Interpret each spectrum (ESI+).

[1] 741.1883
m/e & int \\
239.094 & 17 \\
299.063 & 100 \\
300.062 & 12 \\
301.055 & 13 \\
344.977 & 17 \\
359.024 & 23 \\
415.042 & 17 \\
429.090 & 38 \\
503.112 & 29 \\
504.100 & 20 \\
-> Likely siloxane background ion. Eluted at 9.1 min.

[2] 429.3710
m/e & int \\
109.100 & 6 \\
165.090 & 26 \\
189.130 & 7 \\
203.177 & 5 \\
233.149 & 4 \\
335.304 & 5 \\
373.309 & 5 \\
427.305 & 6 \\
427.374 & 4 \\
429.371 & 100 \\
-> The ion is C29H49O2+. Eluted at 9.2 min.

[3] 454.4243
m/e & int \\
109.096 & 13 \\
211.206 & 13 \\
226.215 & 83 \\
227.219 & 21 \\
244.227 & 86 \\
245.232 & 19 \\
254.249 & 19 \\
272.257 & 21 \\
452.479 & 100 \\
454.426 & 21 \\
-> Ion C28H56NO3+, likely [M+H]+ of C28H55NO3; structure open. Class: Fatty Acyls. Eluted at 9.2 min.
Possible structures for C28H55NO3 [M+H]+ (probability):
CCCCCCCCCCCCCC(=O)OCCNC(=O)CCCCCCCCCCC (in silico) 0.16
N-dodecanoyl-N-(2-hydroxyethyl)tetradecanamide, CCCCCCCCCCCCCC(=O)N(CCO)C(=O)CCCCCCCCCCC 0.04
not listed 0.80
Assigned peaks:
211.206: C14H27O+
226.215: C14H28NO+
244.227: C14H30NO2+
254.249: C16H32NO+
272.257: C16H34NO2+
454.426: C28H56NO3+ precursor

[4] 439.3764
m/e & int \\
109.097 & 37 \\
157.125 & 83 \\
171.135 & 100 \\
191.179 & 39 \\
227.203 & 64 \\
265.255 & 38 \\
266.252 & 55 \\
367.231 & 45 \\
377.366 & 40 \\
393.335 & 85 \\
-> Losses from the precursor: C2H6O to 393.335. Eluted at 9.2 min.

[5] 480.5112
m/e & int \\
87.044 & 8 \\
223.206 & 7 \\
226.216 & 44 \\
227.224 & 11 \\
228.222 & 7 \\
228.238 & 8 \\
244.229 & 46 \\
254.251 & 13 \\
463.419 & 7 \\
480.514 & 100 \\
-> Tentative composition C32H66NO+. This scan alone may not settle the call. Eluted at 9.3 min.

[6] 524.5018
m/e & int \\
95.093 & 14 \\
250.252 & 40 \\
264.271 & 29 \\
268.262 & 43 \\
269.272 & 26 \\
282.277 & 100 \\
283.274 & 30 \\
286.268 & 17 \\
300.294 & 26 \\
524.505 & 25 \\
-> Tentative composition C33H66NO3+. Eluted at 9.3 min.
Assigned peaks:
250.252: C17H32N+
268.262: C17H34NO+
282.277: C18H36NO+
524.505: C33H66NO3+ precursor

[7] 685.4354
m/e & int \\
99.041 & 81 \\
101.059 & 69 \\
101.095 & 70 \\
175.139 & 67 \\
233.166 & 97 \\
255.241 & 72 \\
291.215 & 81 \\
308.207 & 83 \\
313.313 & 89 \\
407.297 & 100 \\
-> Tentative composition C42H63NaO4P+. Another ion of the same compound would help confirm this. Eluted at 9.3 min.

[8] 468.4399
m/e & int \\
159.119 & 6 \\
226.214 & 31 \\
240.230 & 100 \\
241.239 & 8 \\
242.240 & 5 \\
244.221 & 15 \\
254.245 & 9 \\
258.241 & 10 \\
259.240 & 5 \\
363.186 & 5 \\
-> Tentatively the lipid Cer 29:1;O2 (C29H57NO3, [M+H]+). Eluted at 9.3 min.
Assigned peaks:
240.230: C15H30NO+
258.241: C15H32NO2+

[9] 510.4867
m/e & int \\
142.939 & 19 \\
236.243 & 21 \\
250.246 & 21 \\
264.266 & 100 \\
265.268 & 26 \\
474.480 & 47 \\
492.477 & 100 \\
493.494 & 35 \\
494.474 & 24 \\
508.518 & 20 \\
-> Tentative composition C32H64NO3+. Some main peaks are unassigned, so the spectrum may be mixed. Eluted at 9.4 min.

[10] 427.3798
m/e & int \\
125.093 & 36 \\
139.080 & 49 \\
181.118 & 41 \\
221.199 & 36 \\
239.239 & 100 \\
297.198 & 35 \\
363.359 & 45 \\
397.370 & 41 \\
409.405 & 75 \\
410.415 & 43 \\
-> Losses from the precursor: CH2O to 397.370. Eluted at 9.4 min.

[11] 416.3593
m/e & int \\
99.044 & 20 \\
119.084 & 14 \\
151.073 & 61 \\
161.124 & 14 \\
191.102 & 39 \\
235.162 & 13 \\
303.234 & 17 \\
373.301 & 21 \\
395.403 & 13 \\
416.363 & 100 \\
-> Tentative composition C28H47O2+. The selected precursor is its M+1 isotope peak. Eluted at 9.5 min.

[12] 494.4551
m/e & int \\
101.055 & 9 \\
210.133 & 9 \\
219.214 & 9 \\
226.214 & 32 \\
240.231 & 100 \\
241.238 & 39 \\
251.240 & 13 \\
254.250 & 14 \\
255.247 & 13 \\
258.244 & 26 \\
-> Tentative composition C31H60NO3+. This scan alone may not settle the call. Eluted at 9.5 min.
Assigned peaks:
240.231: C15H30NO+
258.244: C15H32NO2+

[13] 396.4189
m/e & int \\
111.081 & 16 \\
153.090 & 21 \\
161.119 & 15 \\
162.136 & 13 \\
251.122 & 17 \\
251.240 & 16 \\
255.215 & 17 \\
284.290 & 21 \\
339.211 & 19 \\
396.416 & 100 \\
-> Tentative composition C26H54NO+. This scan alone may not settle the call. Some main peaks are unassigned, so the spectrum may be mixed. Eluted at 9.5 min.

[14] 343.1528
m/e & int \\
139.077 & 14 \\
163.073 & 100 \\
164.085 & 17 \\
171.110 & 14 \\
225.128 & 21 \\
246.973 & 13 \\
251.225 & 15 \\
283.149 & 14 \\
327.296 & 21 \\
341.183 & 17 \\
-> Tentative composition C20H23O5+. This scan alone may not settle the call. Some main peaks are unassigned, so the spectrum may be mixed. Eluted at 9.5 min.

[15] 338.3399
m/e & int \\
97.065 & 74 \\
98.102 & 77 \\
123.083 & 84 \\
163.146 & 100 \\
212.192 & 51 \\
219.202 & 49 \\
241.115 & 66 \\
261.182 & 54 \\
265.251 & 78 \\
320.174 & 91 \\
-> The ion is C22H44NO+. This scan alone may not settle the call. Eluted at 9.5 min.

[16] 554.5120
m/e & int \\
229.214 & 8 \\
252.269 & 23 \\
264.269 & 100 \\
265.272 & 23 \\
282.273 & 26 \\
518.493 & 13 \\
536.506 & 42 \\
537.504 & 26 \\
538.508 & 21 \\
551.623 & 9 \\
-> Ion C34H68NO4+, likely [M+H]+ of C34H67NO4; structure open. Class: Sphingolipids. Eluted at 9.6 min.
Assigned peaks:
229.214: C14H29O2+
252.269: C17H34N+
264.269: C18H34N+
518.493: C34H64NO2+ (2 H2O lost)
536.506: C34H66NO3+ (H2O lost)

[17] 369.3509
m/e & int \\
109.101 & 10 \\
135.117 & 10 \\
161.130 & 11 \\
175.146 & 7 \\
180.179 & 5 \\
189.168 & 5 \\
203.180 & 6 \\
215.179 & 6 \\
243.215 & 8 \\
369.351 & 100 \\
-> The ion is C27H45+. Eluted at 9.6 min.

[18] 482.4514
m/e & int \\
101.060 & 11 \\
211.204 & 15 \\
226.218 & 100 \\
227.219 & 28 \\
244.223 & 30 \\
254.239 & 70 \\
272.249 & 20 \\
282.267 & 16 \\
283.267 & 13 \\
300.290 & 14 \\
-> The ion is C30H60NO3+. This scan alone may not settle the call. Some main peaks are unassigned, so the spectrum may be mixed. Eluted at 9.7 min.

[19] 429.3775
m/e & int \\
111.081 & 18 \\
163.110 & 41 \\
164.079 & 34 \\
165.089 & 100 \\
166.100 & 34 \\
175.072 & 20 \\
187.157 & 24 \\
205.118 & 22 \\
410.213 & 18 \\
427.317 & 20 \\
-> Low-mass fragments fit 111.081 C7H11O+. Eluted at 9.7 min.

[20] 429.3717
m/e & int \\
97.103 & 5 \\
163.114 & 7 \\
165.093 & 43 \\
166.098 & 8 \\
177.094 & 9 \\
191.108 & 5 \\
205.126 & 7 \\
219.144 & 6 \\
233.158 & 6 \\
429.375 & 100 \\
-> The ion is C29H49O2+. Eluted at 9.7 min.

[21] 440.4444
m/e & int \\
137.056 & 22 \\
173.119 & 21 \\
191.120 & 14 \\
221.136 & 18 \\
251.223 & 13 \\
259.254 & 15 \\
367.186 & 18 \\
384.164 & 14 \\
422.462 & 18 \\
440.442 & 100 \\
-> Tentative composition C28H58NO2+. This scan alone may not settle the call. Some main peaks are unassigned, so the spectrum may be mixed. Eluted at 9.8 min.

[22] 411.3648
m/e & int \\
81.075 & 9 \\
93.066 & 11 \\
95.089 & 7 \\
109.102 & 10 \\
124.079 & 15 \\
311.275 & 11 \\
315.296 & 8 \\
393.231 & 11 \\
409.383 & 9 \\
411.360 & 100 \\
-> Tentative composition C29H47O+. This scan alone may not settle the call. Eluted at 9.8 min.

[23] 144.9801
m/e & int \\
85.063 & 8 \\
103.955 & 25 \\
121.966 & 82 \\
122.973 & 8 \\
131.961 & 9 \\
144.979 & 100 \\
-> Likely inorganic or metal-containing ion. Eluted at 9.9 min.

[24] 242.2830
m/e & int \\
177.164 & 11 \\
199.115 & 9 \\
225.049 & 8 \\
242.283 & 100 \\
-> Tentative composition C16H36N+. Eluted at 9.9 min.

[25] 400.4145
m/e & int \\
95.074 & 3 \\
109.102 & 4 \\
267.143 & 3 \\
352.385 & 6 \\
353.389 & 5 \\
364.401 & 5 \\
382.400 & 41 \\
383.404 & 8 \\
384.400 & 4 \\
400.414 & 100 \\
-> The ion is C25H54NO2+. This scan alone may not settle the call. Eluted at 9.9 min.

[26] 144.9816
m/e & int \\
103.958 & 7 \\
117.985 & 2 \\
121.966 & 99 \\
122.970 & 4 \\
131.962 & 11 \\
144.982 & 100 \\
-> Likely inorganic or metal-containing ion. Eluted at 9.9 min.

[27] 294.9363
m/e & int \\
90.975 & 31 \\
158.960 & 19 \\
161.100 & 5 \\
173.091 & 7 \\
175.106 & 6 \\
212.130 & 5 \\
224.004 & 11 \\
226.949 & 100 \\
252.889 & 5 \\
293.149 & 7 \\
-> Likely inorganic or metal-containing ion. Eluted at 9.9 min.

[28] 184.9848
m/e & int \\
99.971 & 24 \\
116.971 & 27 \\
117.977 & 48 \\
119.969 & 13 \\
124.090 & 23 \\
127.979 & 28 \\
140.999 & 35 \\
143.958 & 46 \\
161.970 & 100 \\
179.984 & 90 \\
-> Likely inorganic or metal-containing ion. Eluted at 10.0 min.

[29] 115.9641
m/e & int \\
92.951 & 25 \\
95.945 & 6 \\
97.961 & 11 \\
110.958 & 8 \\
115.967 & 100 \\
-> Likely inorganic or metal-containing ion. This scan alone may not settle the call. Eluted at 10.0 min.

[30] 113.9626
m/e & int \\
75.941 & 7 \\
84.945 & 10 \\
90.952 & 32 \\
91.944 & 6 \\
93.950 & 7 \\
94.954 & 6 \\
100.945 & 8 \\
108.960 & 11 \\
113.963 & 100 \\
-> Likely iron adduct ion: FeC2H4NO+. This scan alone may not settle the call. Eluted at 10.0 min.

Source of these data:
Sample origin: Homo sapiens
Instrument: maXis
Preparation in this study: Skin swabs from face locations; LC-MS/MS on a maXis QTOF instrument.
Time: day 1, 8 hours after first use
Treatment: Colgate facial cleanser
Material: facial skin swab
Project: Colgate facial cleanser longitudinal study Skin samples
Tags: Facial cleanser, skin, temporal
Repository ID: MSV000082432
